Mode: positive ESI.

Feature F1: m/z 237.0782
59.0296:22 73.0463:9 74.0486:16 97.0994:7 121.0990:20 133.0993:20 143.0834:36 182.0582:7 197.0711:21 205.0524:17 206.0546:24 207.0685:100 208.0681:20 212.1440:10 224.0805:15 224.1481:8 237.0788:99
Precursor loses CH2O to 207.0685, CH4O to 205.0524. No confident formula. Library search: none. Retention 18.2 min.

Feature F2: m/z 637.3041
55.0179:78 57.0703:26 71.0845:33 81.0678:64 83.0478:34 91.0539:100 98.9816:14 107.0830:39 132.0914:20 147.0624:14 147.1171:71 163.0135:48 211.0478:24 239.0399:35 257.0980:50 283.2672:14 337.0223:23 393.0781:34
Fragments with one fitting formula: 147.1171 C11H15+, 91.0539 C7H7+, 71.0845 C5H11+, 57.0703 C4H9+, 55.0179 C3H3O+. Commonly read as 91.0539 (benzyl or tropylium), though other structures fit. No confident formula. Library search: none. Retention 18.3 min.

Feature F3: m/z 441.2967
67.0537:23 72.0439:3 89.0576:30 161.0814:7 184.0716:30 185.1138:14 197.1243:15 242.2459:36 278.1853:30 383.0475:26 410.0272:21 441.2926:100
Fragments with one fitting formula: 72.0439 C3H6NO+, 67.0537 C5H7+. No confident formula. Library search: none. Retention 18.7 min.

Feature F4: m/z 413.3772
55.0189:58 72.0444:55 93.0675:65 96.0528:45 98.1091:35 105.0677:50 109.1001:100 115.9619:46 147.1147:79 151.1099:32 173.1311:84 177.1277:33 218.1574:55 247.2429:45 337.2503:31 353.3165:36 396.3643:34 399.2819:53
Ion formula probably C29H49O+. Some main peaks are unassigned, so the spectrum may be mixed. Retention 18.7 min.

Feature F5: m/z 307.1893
90.9757:9 109.1012:17[C8H13+] 142.1233:10 149.0225:100[C8H5O3+] 162.0856:8 167.0330:12[C8H7O4+] 207.0330:5 223.1346:8 268.1287:10
Tentatively Dipentyl phthalate, CCCCCOC(=O)c1ccccc1C(=O)OCCCCC or a related isomer (C18H26O4, [M+H]+). Class: Benzene and substituted derivatives. Retention 18.9 min.
Candidates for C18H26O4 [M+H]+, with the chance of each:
0.37 Dipentyl phthalate, CCCCCOC(=O)c1ccccc1C(=O)OCCCCC
0.63 none of these

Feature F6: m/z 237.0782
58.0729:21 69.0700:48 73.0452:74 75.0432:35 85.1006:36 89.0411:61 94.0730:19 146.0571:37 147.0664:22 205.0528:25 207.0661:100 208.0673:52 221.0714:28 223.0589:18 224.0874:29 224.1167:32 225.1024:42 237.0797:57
Likely siloxane background ion. A better scan would help confirm this. Retention 19.1 min.

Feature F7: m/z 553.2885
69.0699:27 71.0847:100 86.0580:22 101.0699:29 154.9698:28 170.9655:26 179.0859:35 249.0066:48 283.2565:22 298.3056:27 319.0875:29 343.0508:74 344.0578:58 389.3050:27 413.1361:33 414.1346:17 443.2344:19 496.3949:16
Fragments with one fitting formula: 101.0699 C4H9N2O+, 71.0847 C5H11+, 69.0699 C5H9+. No confident formula. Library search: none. Retention 19.9 min.

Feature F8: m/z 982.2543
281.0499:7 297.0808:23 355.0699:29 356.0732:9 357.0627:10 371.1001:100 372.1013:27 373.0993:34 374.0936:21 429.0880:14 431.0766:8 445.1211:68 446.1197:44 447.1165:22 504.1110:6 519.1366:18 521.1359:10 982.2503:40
Likely siloxane background ion. A better scan would help confirm this. Retention 20.3 min.

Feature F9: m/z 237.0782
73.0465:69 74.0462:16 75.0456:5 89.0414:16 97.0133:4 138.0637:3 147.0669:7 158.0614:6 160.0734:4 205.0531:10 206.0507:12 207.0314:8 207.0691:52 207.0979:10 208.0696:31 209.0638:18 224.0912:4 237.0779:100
Likely magnesium adduct ion: MgC9H15N3OS+. Retention 20.5 min.

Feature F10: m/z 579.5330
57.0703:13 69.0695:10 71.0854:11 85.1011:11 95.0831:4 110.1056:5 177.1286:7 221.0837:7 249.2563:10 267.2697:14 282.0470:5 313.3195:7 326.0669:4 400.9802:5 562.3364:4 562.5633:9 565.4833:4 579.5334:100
The ion is C37H71O4+. A better scan would help confirm this. Retention 20.6 min.

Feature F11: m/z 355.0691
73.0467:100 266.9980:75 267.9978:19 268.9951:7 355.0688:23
Likely siloxane background ion. Retention 21.9 min.

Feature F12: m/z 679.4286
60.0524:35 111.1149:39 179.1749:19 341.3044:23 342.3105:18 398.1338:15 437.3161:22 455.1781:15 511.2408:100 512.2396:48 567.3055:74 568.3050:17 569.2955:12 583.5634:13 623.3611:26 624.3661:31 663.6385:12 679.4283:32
Ranked ion formulas (unconfirmed): C40H59N2O7+ (44% of fragment height). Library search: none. Retention 22.4 min.

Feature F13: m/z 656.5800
87.0439:16[C4H7O2+] 95.0871:14 199.1470:12[C15H19+] 245.2243:19 263.2346:23 281.2454:9[C18H33O2+] 341.3045:83[C21H41O3+] 355.2817:100[C21H39O4+] 356.2882:7 397.2939:24 398.2969:7 403.2245:25 453.3328:16 541.4525:7 593.3027:6 621.5429:59[C39H73O5+ (loss of H2O + NH3)] 622.5439:60 641.4741:7
C39H78NO6+; most likely C39H74O6 as [M+NH4]+. No structure assigned. A better scan would help confirm this. Retention 22.6 min.

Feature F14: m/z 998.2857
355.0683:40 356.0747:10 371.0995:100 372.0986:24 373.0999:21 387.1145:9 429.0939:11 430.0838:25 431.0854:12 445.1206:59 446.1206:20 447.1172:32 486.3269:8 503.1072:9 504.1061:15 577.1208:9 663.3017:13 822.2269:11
Likely siloxane background ion. A better scan would help confirm this. Retention 22.8 min.

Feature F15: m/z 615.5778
59.0494:22[C3H7O+] 64.9763:3 83.0847:6[C6H11+] 97.0995:13 109.1020:5[C8H13+] 110.1022:3 153.1243:2[C8H18NaO+] 250.2503:10[C15H33NNa+] 271.1524:3 281.0485:2 343.1245:10 347.3079:2 353.2316:2 378.6752:1 473.3237:4 615.5791:100[C38H76N2NaO2+ precursor]
Tentatively CCCCCCCCCCCCCCCCCC(=O)NCCNC(=O)CCCCCCCCCCCCCCCCC or a related isomer (C38H76N2O2, [M+Na]+). This ion alone may not settle the call. Retention 23.0 min.

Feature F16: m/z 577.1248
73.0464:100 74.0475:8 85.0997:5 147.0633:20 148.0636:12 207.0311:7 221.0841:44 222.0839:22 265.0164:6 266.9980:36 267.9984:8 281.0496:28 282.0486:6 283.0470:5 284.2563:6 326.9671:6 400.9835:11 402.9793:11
Likely siloxane background ion. Retention 23.1 min.

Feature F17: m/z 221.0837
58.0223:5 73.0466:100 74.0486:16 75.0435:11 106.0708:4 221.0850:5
Likely siloxane background ion. Retention 23.4 min.

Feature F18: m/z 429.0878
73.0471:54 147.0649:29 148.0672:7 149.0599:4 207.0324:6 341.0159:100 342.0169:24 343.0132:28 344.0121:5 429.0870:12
Likely siloxane background ion. Retention 23.4 min.

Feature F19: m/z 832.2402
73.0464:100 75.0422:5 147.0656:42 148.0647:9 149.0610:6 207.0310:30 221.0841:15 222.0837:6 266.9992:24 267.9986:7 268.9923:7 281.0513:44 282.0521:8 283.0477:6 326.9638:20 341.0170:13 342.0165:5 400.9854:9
Likely siloxane background ion. Retention 24.1 min.

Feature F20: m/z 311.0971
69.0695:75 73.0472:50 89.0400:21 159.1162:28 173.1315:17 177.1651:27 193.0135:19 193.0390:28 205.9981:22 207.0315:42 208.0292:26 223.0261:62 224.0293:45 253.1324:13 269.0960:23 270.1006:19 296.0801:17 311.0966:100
Fragments with one fitting formula: 69.0695 C5H9+. No confident formula. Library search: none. Retention 24.3 min.

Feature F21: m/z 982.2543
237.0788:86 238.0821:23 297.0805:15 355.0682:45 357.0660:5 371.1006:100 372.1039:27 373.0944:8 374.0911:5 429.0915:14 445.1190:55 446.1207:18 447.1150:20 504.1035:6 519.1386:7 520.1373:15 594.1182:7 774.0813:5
Likely siloxane background ion. A better scan would help confirm this. Retention 24.3 min.

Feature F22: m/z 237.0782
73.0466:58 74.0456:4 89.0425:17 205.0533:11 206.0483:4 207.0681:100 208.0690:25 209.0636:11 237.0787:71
Likely magnesium adduct ion: MgC9H15N3OS+. Retention 24.3 min.

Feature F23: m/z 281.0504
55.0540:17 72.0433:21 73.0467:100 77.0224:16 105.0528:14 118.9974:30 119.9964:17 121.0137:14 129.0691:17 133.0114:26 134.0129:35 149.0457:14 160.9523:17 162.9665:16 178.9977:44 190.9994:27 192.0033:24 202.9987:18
Likely siloxane background ion. A better scan would help confirm this. Retention 25.1 min.

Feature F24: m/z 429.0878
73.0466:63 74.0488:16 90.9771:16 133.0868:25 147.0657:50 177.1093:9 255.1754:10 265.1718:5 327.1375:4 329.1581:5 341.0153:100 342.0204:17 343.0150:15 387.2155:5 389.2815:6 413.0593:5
Likely siloxane background ion. Retention 25.2 min.

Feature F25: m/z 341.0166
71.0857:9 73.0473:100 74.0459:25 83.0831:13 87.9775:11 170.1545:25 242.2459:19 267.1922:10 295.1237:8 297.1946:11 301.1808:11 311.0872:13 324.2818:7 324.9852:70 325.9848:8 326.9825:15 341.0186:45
Likely siloxane background ion. A better scan would help confirm this. Retention 25.2 min.

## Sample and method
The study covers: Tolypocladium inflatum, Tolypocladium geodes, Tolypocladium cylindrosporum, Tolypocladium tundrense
MS platform: 6545 Q-TOF LC/MS
Preparation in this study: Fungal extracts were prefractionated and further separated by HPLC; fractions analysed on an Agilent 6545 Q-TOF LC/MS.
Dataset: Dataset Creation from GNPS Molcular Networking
